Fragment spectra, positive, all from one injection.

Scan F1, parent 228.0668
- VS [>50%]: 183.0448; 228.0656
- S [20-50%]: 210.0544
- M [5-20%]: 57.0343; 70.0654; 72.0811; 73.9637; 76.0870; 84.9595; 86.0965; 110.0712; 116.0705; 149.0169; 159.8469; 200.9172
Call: Best ion formula, uncertain: C8H15NNaO3S+. This ion alone may not settle the call. Confidence 0.74. Eluted at 29 s.
Peaks: 57.0343: C3H5O+; 70.0654: C4H8N+; 72.0811: C4H10N+; 86.0965: C5H12N+; 116.0705: C5H10NO2+; 183.0448: C7H12NaO2S+; 228.0656: precursor

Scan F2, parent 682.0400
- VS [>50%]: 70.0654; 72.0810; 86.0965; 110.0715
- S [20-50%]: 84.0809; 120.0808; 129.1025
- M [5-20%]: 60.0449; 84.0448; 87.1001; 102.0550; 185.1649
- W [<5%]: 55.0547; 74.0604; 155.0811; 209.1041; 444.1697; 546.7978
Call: Fragments with one fitting formula: 129.1025 C6H13N2O+, 120.0808 C8H10N+, 110.0715 C5H8N3+, 102.0550 C4H8NO2+, 86.0965 C5H12N+, 84.0809 C5H10N+, 84.0448 C4H6NO+, 72.0810 C4H10N+, 70.0654 C4H8N+, 60.0449 C2H6NO+. Eluted at 285 s.

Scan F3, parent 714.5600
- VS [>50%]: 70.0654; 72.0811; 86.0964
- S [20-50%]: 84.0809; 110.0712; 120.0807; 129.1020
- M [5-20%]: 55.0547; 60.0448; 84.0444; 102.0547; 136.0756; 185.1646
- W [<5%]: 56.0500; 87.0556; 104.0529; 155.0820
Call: Fragments with one fitting formula: 136.0756 C8H10NO+, 129.1020 C6H13N2O+, 120.0807 C8H10N+, 110.0712 C5H8N3+, 102.0547 C4H8NO2+, 86.0964 C5H12N+, 84.0809 C5H10N+, 84.0444 C4H6NO+, 72.0811 C4H10N+, 70.0654 C4H8N+, 60.0448 C2H6NO+, 55.0547 C4H7+. Eluted at 317 s.

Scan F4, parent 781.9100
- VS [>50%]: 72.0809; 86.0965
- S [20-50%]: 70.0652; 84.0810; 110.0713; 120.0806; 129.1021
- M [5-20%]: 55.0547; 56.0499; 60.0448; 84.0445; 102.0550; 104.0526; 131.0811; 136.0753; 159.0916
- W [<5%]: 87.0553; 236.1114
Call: Fragments with one fitting formula: 159.0916 C10H11N2+, 131.0811 C5H11N2O2+, 129.1021 C6H13N2O+, 120.0806 C8H10N+, 110.0713 C5H8N3+, 102.0550 C4H8NO2+, 86.0965 C5H12N+, 84.0810 C5H10N+, 84.0445 C4H6NO+, 72.0809 C4H10N+, 70.0652 C4H8N+, 60.0448 C2H6NO+, 56.0499 C3H6N+, 55.0547 C4H7+. Eluted at 318 s.

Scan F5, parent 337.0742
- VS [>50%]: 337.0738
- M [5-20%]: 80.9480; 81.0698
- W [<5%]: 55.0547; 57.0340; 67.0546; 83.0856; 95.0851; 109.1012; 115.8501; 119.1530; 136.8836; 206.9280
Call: Fragments with one fitting formula: 109.1012 C8H13+, 95.0851 C7H11+, 83.0856 C6H11+, 81.0698 C6H9+, 67.0546 C5H7+, 57.0340 C3H5O+, 55.0547 C4H7+. Eluted at 353 s.

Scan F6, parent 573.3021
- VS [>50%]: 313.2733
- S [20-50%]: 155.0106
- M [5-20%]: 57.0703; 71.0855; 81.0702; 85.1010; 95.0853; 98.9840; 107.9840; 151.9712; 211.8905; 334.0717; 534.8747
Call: Probably LPI 16:0, C25H49O12P, as [M+H]+. Confidence 0.76. Eluted at 359 s.
Peaks: 57.0703: C4H9+; 71.0855: C5H11+; 81.0702: C6H9+; 85.1010: C6H13+; 95.0853: C7H11+; 98.9840: H4O4P+; 155.0106: C3H8O5P+; 313.2733: C19H37O3+

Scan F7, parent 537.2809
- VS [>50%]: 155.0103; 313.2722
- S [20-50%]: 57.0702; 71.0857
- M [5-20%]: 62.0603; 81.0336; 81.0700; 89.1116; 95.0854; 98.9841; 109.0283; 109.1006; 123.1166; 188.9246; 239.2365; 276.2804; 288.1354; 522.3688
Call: A weak lead: LPI 16:0, C25H49O12P, [M+H-2H2O]+. This ion alone may not settle the call. Confidence 0.51. Eluted at 360 s.
Peaks: 57.0702: C4H9+; 71.0857: C5H11+; 81.0336: C5H5O+; 81.0700: C6H9+; 95.0854: C7H11+; 98.9841: H4O4P+; 109.0283: C6H5O2+; 109.1006: C8H13+; 123.1166: C9H15+; 155.0103: C3H8O5P+; 239.2365: C16H31O+; 313.2722: C19H37O3+

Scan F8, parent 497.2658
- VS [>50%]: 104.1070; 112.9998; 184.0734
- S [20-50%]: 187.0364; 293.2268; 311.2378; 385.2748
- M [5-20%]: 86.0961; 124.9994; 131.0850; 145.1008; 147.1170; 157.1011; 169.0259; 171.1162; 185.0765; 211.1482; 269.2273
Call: Fragments with one fitting formula: 171.1162 C13H15+, 157.1011 C12H13+, 147.1170 C11H15+, 145.1008 C11H13+, 131.0850 C10H11+, 104.1070 C5H14NO+, 86.0961 C5H12N+. Eluted at 391 s.

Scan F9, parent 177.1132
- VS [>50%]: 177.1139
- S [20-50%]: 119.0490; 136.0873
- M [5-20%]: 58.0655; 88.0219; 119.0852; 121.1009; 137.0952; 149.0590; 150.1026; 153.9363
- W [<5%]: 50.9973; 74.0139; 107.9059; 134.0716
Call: Ion formula C9H13N4+; adduct and structure open. This ion alone may not settle the call. Eluted at 411 s.

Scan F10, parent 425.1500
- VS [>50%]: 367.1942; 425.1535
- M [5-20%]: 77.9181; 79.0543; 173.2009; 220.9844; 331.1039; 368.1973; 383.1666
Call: Fragments with one fitting formula: 173.2009 C10H25N2+, 79.0543 C6H7+. Eluted at 465 s.

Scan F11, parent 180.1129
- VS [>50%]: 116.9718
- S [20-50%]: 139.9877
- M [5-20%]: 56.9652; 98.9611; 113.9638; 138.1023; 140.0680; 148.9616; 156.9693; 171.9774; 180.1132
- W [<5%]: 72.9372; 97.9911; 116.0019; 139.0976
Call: Best ion formula, uncertain: C9H14N3O+. The call may need more than this one scan. Much of the strong signal is not assigned to this ion. Eluted at 467 s.

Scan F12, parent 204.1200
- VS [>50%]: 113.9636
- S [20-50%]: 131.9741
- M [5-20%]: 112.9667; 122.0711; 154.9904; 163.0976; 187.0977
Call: Fragments with one fitting formula: 122.0711 C6H8N3+. Eluted at 491 s.

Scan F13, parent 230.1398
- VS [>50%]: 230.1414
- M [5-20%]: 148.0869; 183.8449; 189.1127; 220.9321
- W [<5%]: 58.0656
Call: Ranked ion formulas (unconfirmed): C12H16N5+, score 0.84. If C12H16N5+: peaks explained: 189.1127 C10H13N4+, 148.0869 C8H10N3+, 58.0656 C3H8N+. Eluted at 492 s.

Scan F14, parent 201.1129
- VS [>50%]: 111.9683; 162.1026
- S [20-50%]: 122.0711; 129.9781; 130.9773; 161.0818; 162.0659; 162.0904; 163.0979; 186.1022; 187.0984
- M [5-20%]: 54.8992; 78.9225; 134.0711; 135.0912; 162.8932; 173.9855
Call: Best ion formula, uncertain: C11H13N4+. This scan alone may not settle the call. Much of the strong signal is not assigned to this ion. Eluted at 541 s.

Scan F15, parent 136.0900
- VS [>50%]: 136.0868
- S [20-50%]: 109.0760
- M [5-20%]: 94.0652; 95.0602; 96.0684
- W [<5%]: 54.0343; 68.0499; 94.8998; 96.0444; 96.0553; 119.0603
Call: Unassigned. Eluted at 553 s.

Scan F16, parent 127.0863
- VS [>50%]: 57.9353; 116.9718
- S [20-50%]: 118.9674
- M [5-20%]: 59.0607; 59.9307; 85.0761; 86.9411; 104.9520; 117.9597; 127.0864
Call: Ion C6H11N2O+, likely [M+H]+ of C6H10N2O; structure open. Much of the strong signal is not assigned to this ion. Eluted at 627 s.

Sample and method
Species: Mus musculus
MS platform: Q Exactive
Preparation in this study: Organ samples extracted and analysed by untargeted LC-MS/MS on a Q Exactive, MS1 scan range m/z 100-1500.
Sex: female
Material: brain
Study: ABX 3D Mouse Plates 22-28
